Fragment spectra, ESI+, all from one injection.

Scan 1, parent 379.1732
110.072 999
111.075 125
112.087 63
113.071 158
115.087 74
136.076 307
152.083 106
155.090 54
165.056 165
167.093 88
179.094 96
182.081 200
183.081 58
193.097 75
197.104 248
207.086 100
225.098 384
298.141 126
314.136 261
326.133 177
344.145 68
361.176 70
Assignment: By mass alone: 115.087 C5H11N2O+, 113.071 C5H9N2O+. Ranked ion formulas (unconfirmed): C16H23N6O5+ 0.10. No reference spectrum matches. Retention 29 s.

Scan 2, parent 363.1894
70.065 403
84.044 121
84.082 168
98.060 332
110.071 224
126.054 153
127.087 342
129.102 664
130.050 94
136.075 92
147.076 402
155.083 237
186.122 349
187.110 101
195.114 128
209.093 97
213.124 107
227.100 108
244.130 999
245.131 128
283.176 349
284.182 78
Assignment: By mass alone: 147.076 C5H11N2O3+, 130.050 C5H8NO3+, 127.087 C6H11N2O+, 84.082 C5H10N+, 84.044 C4H6NO+, 70.065 C4H8N+. Commonly read as 84.082 (lysine or pipecolate immonium), 70.065 (proline immonium), though other structures fit. Formula: undetermined. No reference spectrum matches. Retention 42 s.

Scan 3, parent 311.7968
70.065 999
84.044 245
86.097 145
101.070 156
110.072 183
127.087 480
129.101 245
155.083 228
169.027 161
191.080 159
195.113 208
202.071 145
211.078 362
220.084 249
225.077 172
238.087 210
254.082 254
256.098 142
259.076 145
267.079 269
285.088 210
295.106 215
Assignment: By mass alone: 101.070 C4H9N2O+, 86.097 C5H12N+, 84.044 C4H6NO+, 70.065 C4H8N+. Commonly read as 84.044 (glutamate or glutamine fragment), 70.065 (proline immonium), though other structures fit. Formula: undetermined. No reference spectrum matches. Retention 68 s.

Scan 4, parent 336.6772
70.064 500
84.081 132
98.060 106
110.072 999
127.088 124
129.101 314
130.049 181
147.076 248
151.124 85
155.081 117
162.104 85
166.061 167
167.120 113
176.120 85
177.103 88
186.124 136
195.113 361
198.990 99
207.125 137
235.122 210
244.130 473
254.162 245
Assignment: By mass alone: 84.081 C5H10N+, 70.064 C4H8N+. Commonly read as 70.064 (proline immonium), though other structures fit. Formula: undetermined. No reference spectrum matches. Retention 111 s.

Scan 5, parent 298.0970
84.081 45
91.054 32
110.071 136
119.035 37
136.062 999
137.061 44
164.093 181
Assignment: Likely 5'-methylthioadenosine, CSCC1OC(n2cnc3c(N)ncnc32)C(O)C1O (C11H15N5O3S, [M+H]+). Confidence 0.71. Retention 120 s.
Candidates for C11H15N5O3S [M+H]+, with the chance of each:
  0.71 5'-methylthioadenosine, CSCC1OC(n2cnc3c(N)ncnc32)C(O)C1O
  0.29 not listed
Peak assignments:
  164.093: C7H10N5+ (loss of C4H6O3S)
  136.062: C5H6N5+ protonated adenine
  110.071: C5H8N3+ (loss of C6H8N2O3S)
  84.081: C5H10N+

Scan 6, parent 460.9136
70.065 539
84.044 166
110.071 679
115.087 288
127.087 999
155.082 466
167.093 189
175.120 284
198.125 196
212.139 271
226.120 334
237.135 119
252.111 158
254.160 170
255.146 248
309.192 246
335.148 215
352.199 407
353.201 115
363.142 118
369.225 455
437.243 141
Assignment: By mass alone: 115.087 C5H11N2O+, 84.044 C4H6NO+, 70.065 C4H8N+. Commonly read as 84.044 (glutamate or glutamine fragment), 70.065 (proline immonium), though other structures fit. Formula: undetermined. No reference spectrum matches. Retention 133 s.

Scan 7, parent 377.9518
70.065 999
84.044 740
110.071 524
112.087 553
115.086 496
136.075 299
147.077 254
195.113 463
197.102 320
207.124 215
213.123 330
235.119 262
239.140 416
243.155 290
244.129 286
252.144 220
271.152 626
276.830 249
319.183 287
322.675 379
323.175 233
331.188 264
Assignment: By mass alone: 115.086 C5H11N2O+, 84.044 C4H6NO+, 70.065 C4H8N+. Commonly read as 84.044 (glutamate or glutamine fragment), 70.065 (proline immonium), though other structures fit. Formula: undetermined. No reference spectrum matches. Retention 135 s.

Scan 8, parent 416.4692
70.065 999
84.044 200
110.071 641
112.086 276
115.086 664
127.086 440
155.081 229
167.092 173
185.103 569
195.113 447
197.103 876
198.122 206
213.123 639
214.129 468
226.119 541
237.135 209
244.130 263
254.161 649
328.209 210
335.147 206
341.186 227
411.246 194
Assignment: By mass alone: 115.086 C5H11N2O+, 70.065 C4H8N+. Commonly read as 70.065 (proline immonium), though other structures fit. Formula: undetermined. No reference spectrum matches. Retention 152 s.

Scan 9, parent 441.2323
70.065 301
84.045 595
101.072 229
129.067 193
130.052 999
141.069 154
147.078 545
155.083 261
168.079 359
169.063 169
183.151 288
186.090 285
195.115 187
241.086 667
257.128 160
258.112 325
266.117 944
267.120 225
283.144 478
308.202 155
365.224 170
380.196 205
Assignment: By mass alone: 84.045 C4H6NO+, 70.065 C4H8N+. Commonly read as 84.045 (glutamate or glutamine fragment), 70.065 (proline immonium), though other structures fit. Formula: undetermined. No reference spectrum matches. Retention 165 s.

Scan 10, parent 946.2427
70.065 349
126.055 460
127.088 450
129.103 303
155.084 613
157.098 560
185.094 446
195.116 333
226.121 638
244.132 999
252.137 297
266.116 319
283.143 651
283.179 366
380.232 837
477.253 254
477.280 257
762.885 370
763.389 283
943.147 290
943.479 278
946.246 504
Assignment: By mass alone: 129.103 C6H13N2O+, 70.065 C4H8N+. Commonly read as 70.065 (proline immonium), though other structures fit. Formula: undetermined. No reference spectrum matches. Retention 172 s.

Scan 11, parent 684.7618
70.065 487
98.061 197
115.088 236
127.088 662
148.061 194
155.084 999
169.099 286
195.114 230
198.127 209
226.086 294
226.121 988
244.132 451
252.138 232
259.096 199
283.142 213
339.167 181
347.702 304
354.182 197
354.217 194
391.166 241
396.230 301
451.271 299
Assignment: By mass alone: 98.061 C5H8NO+, 70.065 C4H8N+. Commonly read as 70.065 (proline immonium), though other structures fit. Formula: undetermined. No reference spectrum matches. Retention 179 s.

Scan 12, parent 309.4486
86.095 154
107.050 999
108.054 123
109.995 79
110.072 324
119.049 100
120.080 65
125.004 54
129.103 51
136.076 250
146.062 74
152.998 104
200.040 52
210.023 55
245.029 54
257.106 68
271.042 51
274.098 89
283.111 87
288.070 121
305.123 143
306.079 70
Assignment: By mass alone: 107.050 C7H7O+, 86.095 C5H12N+. Commonly read as 86.095 (leucine or isoleucine immonium), though other structures fit. Formula: undetermined. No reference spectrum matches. Retention 183 s.

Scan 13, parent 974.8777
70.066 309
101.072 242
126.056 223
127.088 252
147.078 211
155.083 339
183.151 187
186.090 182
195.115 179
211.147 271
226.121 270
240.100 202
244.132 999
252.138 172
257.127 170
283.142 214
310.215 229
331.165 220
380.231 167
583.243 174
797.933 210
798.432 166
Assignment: By mass alone: 127.088 C6H11N2O+, 126.056 C6H8NO2+, 101.072 C4H9N2O+, 70.066 C4H8N+. Commonly read as 70.066 (proline immonium), though other structures fit. Formula: undetermined. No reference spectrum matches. Retention 208 s.

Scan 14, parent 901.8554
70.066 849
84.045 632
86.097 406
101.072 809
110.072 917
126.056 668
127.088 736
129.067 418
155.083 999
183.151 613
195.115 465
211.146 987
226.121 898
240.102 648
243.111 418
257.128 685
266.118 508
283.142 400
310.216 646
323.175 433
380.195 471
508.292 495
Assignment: By mass alone: 127.088 C6H11N2O+, 126.056 C6H8NO2+, 101.072 C4H9N2O+, 86.097 C5H12N+, 84.045 C4H6NO+, 70.066 C4H8N+. Commonly read as 86.097 (leucine or isoleucine immonium), 84.045 (glutamate or glutamine fragment), 70.066 (proline immonium), though other structures fit. Formula: undetermined. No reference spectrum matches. Retention 212 s.

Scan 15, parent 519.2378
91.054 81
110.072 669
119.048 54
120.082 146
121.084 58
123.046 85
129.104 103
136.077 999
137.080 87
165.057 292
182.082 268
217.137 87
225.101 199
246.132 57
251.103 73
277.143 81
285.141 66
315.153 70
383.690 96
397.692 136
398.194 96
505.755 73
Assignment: By mass alone: 136.077 C8H10NO+, 91.054 C7H7+. Commonly read as 136.077 (tyrosine immonium), though other structures fit. Formula: undetermined. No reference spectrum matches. Retention 216 s.

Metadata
Sample origin: Homo sapiens
MS platform: maXis
Preparation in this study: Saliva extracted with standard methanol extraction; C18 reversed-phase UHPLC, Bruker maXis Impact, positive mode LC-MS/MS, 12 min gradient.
This injection: material: saliva; extract: methanol; time: time point 5; method: Vials
Project: SEED - Saliva Metabolomics
